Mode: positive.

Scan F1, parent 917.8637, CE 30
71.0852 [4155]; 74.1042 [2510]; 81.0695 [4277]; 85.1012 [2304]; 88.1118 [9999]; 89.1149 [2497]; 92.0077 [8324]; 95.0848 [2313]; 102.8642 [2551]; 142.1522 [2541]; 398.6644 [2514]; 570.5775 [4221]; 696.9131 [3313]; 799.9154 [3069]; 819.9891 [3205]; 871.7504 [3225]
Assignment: Low-mass fragments fit 95.0848 C7H11+, 88.1118 C5H14N+, 85.1012 C6H13+, 81.0695 C6H9+, 71.0852 C5H11+. Observed at 26.3 min.

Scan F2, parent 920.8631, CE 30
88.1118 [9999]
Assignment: Ion formula probably C58H114NO6+. Estimated probability 0.81. Observed at 26.4 min.

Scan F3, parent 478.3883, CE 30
88.1118 [9999] "C5H14N+"
Assignment: The ion is C29H52NO4+. Class: Steroids and steroid derivatives. A better scan would help confirm this. Estimated probability 0.90. Observed at 26.4 min.

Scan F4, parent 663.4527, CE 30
92.0102 [803]; 93.0602 [709]; 115.1178 [763]; 196.0148 [741]; 255.2675 [797] "C17H35O+"; 334.7378 [703]; 365.3235 [896]; 376.2816 [770]; 383.1403 [1474] "C22H24O4P+"; 403.4560 [743]; 439.2026 [3767] "C26H32O4P+"; 441.7793 [812]; 495.2659 [9999] "C30H40O4P+ loss of C12H24"; 551.3273 [4802] "C34H48O4P+ loss of C8H16"; 615.2472 [1024]
Assignment: [M+H]+ of C42H63O4P; a weak lead is Tris(2,4-di-tert-butylphenyl)phosphate, CC(C)(C)c1ccc(OP(=O)(Oc2ccc(C(C)(C)C)cc2C(C)(C)C)Oc2ccc(C(C)(C)C)cc2C(C)(C)C)c(C(C)(C)C)c1 or something close to it. Class: Organic phosphoric acids and derivatives. Estimated probability 0.63. Observed at 26.4 min.
Ranked candidates for C42H63O4P [M+H]+: Tris(2,4-di-tert-butylphenyl)phosphate, CC(C)(C)c1ccc(OP(=O)(Oc2ccc(C(C)(C)C)cc2C(C)(C)C)Oc2ccc(C(C)(C)C)cc2C(C)(C)C)c(C(C)(C)C)c1 0.30 | something else 0.70

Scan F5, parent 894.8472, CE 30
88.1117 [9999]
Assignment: Ion formula probably C56H112NO6+. Class: Glycerolipids. Estimated probability 0.87. Observed at 26.4 min.

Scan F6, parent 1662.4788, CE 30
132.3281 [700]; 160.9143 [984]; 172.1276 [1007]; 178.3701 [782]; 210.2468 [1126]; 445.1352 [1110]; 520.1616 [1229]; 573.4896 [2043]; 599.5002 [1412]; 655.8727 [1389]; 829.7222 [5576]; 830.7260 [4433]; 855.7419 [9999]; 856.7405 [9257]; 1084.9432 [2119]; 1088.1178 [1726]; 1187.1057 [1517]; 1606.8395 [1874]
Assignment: Ion formula probably C106H197O12+. This ion alone may not settle the call. Much of the strong signal is not assigned to this ion. Observed at 26.4 min.

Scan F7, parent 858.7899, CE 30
67.0544 [5414] "C5H7+"; 69.0700 [4589] "C5H9+"; 71.0857 [6064] "C5H11+"; 81.0697 [7714] "C6H9+"; 83.0858 [5004] "C6H11+"; 85.1010 [3899] "C6H13+"; 92.0090 [2225]; 93.0698 [1678] "C7H9+"; 95.0852 [9999] "C7H11+"; 97.1015 [4326] "C7H13+"; 103.0529 [1249]; 107.0856 [2077] "C8H11+"; 109.1014 [4675] "C8H13+"; 121.1011 [3420] "C9H13+"; 135.1162 [2088] "C10H15+"; 240.8123 [1388]; 272.0688 [1631]; 290.9482 [1352]; 404.8441 [1463]; 471.3755 [1566]; 558.5432 [3086] "C34H72NO4+"; 559.5430 [6987] "C38H71O2+"; 575.5007 [1721] "C37H67O4+"; 577.5151 [3122]; 578.5147 [9564] "C36H68NO4+"; 584.5564 [4426]; 585.5613 [7900]; 587.1702 [1953]
Assignment: Ion formula probably C55H104NO5+. Estimated probability 0.59. The spectrum may be mixed. Observed at 26.4 min.

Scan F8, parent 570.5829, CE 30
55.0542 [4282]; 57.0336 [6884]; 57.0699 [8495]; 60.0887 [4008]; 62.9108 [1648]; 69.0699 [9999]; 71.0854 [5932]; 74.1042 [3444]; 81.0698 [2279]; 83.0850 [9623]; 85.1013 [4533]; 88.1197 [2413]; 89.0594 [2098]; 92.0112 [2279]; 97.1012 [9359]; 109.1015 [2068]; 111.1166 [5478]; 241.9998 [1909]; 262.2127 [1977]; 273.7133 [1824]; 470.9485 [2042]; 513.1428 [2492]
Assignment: Low-mass fragments fit 111.1166 C8H15+, 97.1012 C7H13+, 89.0594 C4H9O2+, 85.1013 C6H13+, 83.0850 C6H11+, 81.0698 C6H9+, 71.0854 C5H11+, 69.0699 C5H9+, 57.0699 C4H9+, 57.0336 C3H5O+, 55.0542 C4H7+. Possible markers: 89.0594 (polyethylene glycol unit). Formula candidates: C36H76NO3+, score 0.38. Observed at 26.4 min.

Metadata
Organism: Mus musculus
Mass spectrometer: Thermo Q Exactive Orbitrap
Material: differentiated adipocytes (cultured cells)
Treatment: iso-FA 16:0[D7] tracer
Dose: 100 uM
Genotype: Bckdha knockout
Time: 96 h
Cobalamin: 500 nM
Strain: 3T3-L1
Data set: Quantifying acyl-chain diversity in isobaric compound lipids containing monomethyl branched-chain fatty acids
